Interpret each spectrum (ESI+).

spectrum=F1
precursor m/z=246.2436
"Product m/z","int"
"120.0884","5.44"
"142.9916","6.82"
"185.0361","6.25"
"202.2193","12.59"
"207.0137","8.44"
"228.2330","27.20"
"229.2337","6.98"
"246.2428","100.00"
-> Ion formula probably C14H32NO2+. This scan alone may not settle the call. Eluted at 4.2 min.

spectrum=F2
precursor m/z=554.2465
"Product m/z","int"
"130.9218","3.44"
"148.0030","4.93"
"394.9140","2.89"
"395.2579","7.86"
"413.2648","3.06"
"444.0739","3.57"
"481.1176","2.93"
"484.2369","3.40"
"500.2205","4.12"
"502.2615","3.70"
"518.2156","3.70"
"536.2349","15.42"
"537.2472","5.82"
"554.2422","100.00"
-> Precursor loses H2O to 536.2349. Candidate ion formulas, none certain: C29H36N3O8+ (score 0.24, explains 61%); C30H34F2N3O5+ (score 0.17, explains 68%). Eluted at 4.3 min.

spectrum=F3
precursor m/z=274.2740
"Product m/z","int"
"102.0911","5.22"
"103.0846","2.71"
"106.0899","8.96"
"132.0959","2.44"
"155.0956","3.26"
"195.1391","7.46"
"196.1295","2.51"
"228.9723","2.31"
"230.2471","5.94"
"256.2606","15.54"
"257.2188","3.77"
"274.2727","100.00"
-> Ion formula C16H36NO2+; adduct and structure open. Eluted at 4.8 min.

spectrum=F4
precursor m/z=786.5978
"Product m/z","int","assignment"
"104.0959","3.64",""
"120.9888","4.31",""
"132.9858","5.65",""
"135.0029","10.58",""
"146.9851","10.88","C4H4O4P+"
"184.0753","100.00","C12H10NO+"
"242.9300","3.64",""
"284.9814","3.44",""
"372.7275","4.16",""
"786.5999","5.24","C44H85NO8P+ (precursor)"
-> Ion formula probably C44H85NO8P+. Class: Glycerophospholipids. Confidence 0.81. Eluted at 6.0 min.

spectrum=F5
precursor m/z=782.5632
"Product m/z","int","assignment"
"97.1041","5.10",""
"146.9809","13.29",""
"184.0721","100.00","C5H15NO4P+"
"265.2619","5.62",""
"577.4586","5.94","C32H66O6P+"
"577.5212","9.23","C37H69O4+"
"599.5217","11.75",""
-> C44H81NO8P+; most likely C44H80NO8P as [M+H]+. No structure assigned. Class: Glycerophospholipids. Confidence 0.81. Eluted at 6.2 min.

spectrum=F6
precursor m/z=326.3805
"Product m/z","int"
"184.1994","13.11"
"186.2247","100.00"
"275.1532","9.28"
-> Ion formula probably C22H48N+. This scan alone may not settle the call. Eluted at 6.3 min.

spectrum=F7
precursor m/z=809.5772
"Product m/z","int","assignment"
"146.9805","28.25",""
"147.9948","7.05",""
"184.0760","100.00","C12H10NO+"
"185.0847","11.96",""
"186.0797","7.93",""
"204.0849","7.43","C8H14NO5+"
"226.9450","5.79",""
"625.5052","7.30",""
"625.5529","6.80",""
"626.5052","10.57",""
"749.4502","6.48",""
"749.5275","20.76","C42H74N2O7P+ (loss of C3H8O)"
"750.5135","7.24",""
"809.5669","30.79",""
-> Ion formula probably C45H82N2O8P+. Eluted at 7.1 min.

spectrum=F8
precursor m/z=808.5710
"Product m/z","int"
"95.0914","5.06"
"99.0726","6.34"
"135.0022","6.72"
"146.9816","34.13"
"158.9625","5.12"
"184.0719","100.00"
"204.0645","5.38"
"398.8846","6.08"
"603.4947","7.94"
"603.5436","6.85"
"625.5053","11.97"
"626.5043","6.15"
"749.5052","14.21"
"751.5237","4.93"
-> A weak lead: PC 38:6, C46H80NO8P, [M+H]+. What was isolated is the M+2 isotope of that ion. Confidence 0.53. Eluted at 7.2 min.

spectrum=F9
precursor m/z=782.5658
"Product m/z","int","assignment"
"124.9973","3.17",""
"146.9830","32.76",""
"164.9978","3.11",""
"184.0111","2.49",""
"184.0733","100.00",""
"577.5146","4.98",""
"578.5002","3.50",""
"598.5471","2.88",""
"599.4949","12.36",""
"600.4947","5.73","C36H67NNaO4+"
"722.5466","1.80",""
"723.4692","9.65",""
"724.4938","4.51","C38H72NNaO8P+ (loss of C4H10)"
"782.5598","11.05","C42H82NNaO8P+ (precursor)"
-> Ion formula probably C42H82NNaO8P+. Confidence 0.64. Eluted at 7.8 min.

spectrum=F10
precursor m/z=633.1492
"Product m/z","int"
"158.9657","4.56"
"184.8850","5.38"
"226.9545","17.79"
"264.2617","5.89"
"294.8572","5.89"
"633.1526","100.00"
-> Reads as siloxane background ion. This scan alone may not settle the call. Confidence 0.93. Eluted at 8.1 min.

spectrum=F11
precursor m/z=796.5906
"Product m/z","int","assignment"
"104.1073","6.92","C5H14NO+"
"109.1033","5.66",""
"146.9831","38.40","C4H4O4P+"
"184.0750","100.00","C12H10NO+"
"200.9524","12.94",""
"226.9565","6.22",""
"252.8782","12.45",""
"270.9816","6.99",""
"320.8660","6.43",""
"488.8759","11.68",""
"591.5154","8.74",""
"613.4977","10.00",""
"613.5332","14.55",""
"737.5014","12.24",""
-> Ion formula probably C45H83NO8P+. Eluted at 8.3 min.

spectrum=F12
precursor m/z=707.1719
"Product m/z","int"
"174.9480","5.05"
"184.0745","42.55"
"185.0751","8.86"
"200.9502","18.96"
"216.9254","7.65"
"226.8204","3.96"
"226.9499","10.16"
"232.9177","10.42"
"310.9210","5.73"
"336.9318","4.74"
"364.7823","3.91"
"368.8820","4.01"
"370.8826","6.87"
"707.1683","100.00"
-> Reads as siloxane background ion. This scan alone may not settle the call. Confidence 0.93. Eluted at 8.6 min.

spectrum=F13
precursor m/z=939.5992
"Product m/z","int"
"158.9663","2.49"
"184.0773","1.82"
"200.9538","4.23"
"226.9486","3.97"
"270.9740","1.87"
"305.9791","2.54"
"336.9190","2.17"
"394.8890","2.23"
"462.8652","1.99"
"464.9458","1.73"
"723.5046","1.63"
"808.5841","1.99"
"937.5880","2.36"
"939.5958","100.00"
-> Ion formula probably C49H89NaO13P+. This scan alone may not settle the call. Eluted at 8.6 min.

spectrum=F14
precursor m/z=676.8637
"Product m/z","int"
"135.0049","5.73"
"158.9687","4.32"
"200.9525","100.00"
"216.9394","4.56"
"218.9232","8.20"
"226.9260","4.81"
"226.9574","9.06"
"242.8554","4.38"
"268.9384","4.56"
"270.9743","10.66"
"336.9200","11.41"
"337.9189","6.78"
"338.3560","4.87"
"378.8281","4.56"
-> Reads as inorganic or metal-containing ion. Confidence 0.80. Eluted at 8.7 min.

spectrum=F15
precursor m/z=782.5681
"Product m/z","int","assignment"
"135.0033","5.03",""
"146.9829","53.12","C4H4O4P+"
"164.9902","8.52",""
"184.0749","100.00","C12H10NO+"
"200.9548","14.48",""
"216.9303","5.44",""
"378.9276","6.71",""
"577.5119","12.29",""
"599.4550","9.58",""
"599.5064","21.25","C39H67O4+"
"600.4852","6.16",""
"600.5140","7.43",""
"723.4927","16.19","C41H72O8P+ (loss of C3H9N)"
"782.5665","11.71","C44H81NO8P+ (precursor)"
-> A weak lead: PC 36:4, C44H80NO8P, [M+H]+. Confidence 0.66. Eluted at 8.8 min.

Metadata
Instrument: maXis
Method: positive mode LC-MS/MS, maXis
Run type: blank
Project: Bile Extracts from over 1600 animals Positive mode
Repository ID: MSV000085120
